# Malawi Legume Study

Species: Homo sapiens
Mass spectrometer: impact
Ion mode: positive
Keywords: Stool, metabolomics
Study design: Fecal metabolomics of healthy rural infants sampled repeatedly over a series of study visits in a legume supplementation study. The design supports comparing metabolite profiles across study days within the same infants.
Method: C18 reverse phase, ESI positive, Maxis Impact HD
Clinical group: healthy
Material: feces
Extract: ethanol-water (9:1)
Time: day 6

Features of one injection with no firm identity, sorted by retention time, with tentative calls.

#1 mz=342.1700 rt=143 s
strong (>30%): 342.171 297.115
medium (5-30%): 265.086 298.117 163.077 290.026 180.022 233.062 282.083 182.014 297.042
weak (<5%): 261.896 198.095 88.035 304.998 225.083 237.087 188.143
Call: The ion is C20H24NO4+.

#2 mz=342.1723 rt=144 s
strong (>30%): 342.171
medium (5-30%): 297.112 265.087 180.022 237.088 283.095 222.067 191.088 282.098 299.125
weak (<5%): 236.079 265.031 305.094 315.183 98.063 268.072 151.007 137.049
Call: The ion is C20H24NO4+. A better scan would help confirm this.

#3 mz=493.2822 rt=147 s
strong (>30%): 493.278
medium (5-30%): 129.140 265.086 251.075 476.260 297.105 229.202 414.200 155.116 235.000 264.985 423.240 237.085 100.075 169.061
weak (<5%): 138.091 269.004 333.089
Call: The ion is C28H37N4O4+. A better scan would help confirm this.

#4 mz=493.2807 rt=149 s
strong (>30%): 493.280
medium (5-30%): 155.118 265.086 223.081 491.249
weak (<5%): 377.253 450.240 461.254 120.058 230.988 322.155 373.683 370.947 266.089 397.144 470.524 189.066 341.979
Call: The ion is C28H37N4O4+. A better scan would help confirm this.

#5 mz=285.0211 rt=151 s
strong (>30%): 156.011 [C6H6NO2S+ (loss of C4H4ClN3)] 285.023 [C10H10ClN4O2S+ (precursor)]
medium (5-30%): 92.050 [C6H6N+ (loss of C4H4ClN3O2S)] 130.016 [C4H5ClN3+ (loss of C6H5NO2S)] 108.044 [C6H6NO+ (loss of C4H4ClN3OS)] 283.143 247.251 199.116 157.010 186.063 239.972 269.175 108.015 204.893 89.061 99.987 267.087 261.955
Call: Tentatively Sulfachloropyridazine, Nc1ccc(S(=O)(=O)Nc2ccc(Cl)nn2)cc1 (C10H9ClN4O2S, [M+H]+). (p = 0.56).
Chance of each structure for C10H9ClN4O2S [M+H]+: Sulfachloropyridazine, Nc1ccc(S(=O)(=O)Nc2ccc(Cl)nn2)cc1 (0.56); Sulfaclozine, Nc1ccc(S(=O)(=O)Nc2cncc(Cl)n2)cc1 (0.38); other (0.06)

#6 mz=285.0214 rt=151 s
strong (>30%): 156.012 [C6H6NO2S+ (*S(=O)(=O)c1ccc(N)cc1)] 285.020 [C10H10ClN4O2S+ (precursor)]
medium (5-30%): 108.044 [C6H6NO+ (loss of C4H4ClN3OS)] 92.049 [C6H6N+ (*c1ccc(N)cc1)] 157.018
weak (<5%): 247.241
Call: Likely Sulfachloropyridazine, Nc1ccc(S(=O)(=O)Nc2ccc(Cl)nn2)cc1 (C10H9ClN4O2S, [M+H]+). Class: Benzene and substituted derivatives. (p = 0.87).
Chance of each structure for C10H9ClN4O2S [M+H]+: Sulfachloropyridazine, Nc1ccc(S(=O)(=O)Nc2ccc(Cl)nn2)cc1 (0.87); Sulfaclozine, Nc1ccc(S(=O)(=O)Nc2cncc(Cl)n2)cc1 (0.04); other (0.09)

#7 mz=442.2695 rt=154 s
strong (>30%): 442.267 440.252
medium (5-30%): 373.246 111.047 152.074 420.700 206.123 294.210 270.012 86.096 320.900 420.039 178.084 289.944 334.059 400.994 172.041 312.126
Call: The ion is C25H36N3O4+. A better scan would help confirm this.

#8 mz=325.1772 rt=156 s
strong (>30%): 182.081 [C9H12NO3+ (loss of C7H13NO2)] 164.069
medium (5-30%): 136.076 [C8H10NO+ (loss of C8H15NO4)] 183.087 307.138 313.002 228.263 278.083 182.162 164.094 181.101 [C14H13+ (loss of C2H12N2O5)] 281.126 138.090 179.082 [C9H11N2O2+ (loss of C7H14O3)] 285.261 163.030 122.062 165.074
Call: Likely formula C16H24N2O5 ([M+H]+, ion C16H25N2O5+). A better scan would help confirm this. (p = 0.72)

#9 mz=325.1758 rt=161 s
strong (>30%): 126.091 [C7H12NO+ (loss of C9H13NO4)]
medium (5-30%): 136.075 [C8H10NO+ (loss of C8H15NO4)] 83.085 [C6H11+] 137.058 182.079 165.060 325.172 [C16H25N2O5+ (precursor)] 280.083 309.157 169.023 [C6H5N2O4+ (loss of C10H20O)] 127.090 140.108 145.035 184.070 200.094 265.256
weak (<5%): 302.944 138.092 [C8H12NO+ (loss of C8H13NO4)]
Call: Tentative composition C16H25N2O5+. A better scan would help confirm this. (p = 0.68)

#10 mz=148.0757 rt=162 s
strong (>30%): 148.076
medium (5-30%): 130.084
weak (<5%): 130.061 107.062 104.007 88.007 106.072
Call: Tentative composition C9H10NO+.

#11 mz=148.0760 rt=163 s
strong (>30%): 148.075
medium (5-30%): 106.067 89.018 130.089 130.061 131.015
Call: Tentative composition C9H10NO+. A better scan would help confirm this.

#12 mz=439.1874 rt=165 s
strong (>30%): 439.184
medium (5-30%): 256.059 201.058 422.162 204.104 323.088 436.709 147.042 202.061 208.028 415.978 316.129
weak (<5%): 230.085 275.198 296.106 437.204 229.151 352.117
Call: Tentative composition C24H27N2O6+. A better scan would help confirm this.

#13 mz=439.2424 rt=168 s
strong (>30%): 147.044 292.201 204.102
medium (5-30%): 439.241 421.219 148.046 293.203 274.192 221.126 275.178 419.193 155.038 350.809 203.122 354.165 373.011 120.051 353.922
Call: Tentative composition C25H32N3O4+. The selected precursor is its M+1 isotope peak. (p = 0.60)

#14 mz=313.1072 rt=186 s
strong (>30%): 295.097 [C18H15O4+ (loss of H2O)] 267.104 149.058 [C9H9O2+ (loss of C9H8O3)]
medium (5-30%): 313.107 [C18H17O5+ (precursor)] 210.069 253.082 249.094 277.087 [C18H13O3+ (loss of 2 H2O)] 179.085 [C14H11+ (loss of C4H6O5)] 224.148 281.049 239.106 [C16H15O2+ (loss of C2H2O3)] 296.100 229.960 225.096 271.099 284.926 151.089
Call: Likely formula C18H16O5 ([M+H]+, ion C18H17O5+). (p = 0.80)

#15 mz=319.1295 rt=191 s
strong (>30%): 302.102 [C16H16NO5+ (loss of NH3)] 256.097 [C15H14NO3+ (loss of CH5NO2)] 319.127 [C16H19N2O5+ (precursor)]
medium (5-30%): 303.109 214.084 200.103 284.094 228.106 162.055 [C9H8NO2+ (loss of C7H11NO3)] 299.141 136.076 [C8H10NO+ (loss of C8H9NO4)] 210.956 211.088 [C13H11N2O+ (loss of C3H8O4)] 166.052 121.024 [C2H5N2O4+ (loss of C14H14O)] 275.108 184.057 301.158
Call: Tentative composition C16H19N2O5+. (p = 0.53)

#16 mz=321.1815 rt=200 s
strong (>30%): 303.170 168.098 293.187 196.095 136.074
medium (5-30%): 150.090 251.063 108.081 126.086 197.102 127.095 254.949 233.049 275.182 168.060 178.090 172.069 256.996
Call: The ion is C17H25N2O4+. A better scan would help confirm this.

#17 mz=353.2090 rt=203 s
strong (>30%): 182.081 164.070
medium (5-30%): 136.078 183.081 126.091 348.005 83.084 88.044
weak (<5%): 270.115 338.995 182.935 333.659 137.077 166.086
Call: Candidate ion formulas, none certain: C18H29N2O5+ (46% of fragment height).

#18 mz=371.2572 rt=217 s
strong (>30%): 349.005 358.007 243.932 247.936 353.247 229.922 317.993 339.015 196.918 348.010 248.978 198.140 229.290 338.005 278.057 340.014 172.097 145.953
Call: The ion is C24H35O3+. A better scan would help confirm this. Much of the strong signal is not assigned to this ion.

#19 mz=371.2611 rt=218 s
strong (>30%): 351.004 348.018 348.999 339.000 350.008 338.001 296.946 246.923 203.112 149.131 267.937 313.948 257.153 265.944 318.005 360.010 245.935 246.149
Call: The ion is C24H35O3+. A better scan would help confirm this. Much of the strong signal is not assigned to this ion.

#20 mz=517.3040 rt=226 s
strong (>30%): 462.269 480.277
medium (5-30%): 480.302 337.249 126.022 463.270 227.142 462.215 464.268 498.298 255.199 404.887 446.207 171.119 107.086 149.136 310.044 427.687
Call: Low-mass fragments fit 107.086 C8H11+.

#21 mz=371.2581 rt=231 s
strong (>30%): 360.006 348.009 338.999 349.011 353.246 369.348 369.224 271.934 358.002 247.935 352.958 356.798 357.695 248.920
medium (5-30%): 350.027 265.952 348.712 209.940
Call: Tentative composition C24H35O3+. A better scan would help confirm this. Much of the strong signal is not assigned to this ion.

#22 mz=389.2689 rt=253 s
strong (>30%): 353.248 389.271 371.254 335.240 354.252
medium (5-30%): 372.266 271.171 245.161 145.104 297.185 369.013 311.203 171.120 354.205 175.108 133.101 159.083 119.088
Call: The ion is C24H37O4+. A better scan would help confirm this.

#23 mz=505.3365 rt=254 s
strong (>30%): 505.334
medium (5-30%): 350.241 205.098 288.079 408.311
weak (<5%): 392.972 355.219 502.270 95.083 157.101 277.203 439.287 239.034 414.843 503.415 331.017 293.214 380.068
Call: The ion is C24H50NaO9+. Another ion of the same compound would help confirm this.

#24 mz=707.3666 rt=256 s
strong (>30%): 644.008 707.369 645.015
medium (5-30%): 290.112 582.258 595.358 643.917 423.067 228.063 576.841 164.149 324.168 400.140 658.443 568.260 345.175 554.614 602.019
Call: No annotation.

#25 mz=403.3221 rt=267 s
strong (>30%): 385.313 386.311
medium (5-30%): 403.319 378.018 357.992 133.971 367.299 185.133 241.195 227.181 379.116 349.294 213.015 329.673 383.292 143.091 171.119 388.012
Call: Tentative composition C26H43O3+.
